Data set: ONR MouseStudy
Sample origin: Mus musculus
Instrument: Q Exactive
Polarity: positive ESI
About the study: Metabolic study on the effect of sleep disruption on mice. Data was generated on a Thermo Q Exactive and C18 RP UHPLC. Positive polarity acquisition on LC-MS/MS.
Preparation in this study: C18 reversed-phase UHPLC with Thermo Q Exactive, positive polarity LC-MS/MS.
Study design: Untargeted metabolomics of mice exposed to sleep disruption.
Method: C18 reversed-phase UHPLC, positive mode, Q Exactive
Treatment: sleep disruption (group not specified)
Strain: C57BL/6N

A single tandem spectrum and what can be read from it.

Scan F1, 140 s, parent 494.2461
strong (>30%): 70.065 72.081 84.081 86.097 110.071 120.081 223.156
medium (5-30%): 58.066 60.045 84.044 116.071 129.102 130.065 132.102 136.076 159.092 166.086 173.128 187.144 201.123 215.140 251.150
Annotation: Fragments with one fitting formula: 130.065 C9H8N+, 120.081 C8H10N+, 116.071 C5H10NO2+, 86.097 C5H12N+, 84.081 C5H10N+, 84.044 C4H6NO+, 72.081 C4H10N+, 70.065 C4H8N+, 60.045 C2H6NO+, 58.066 C3H8N+.
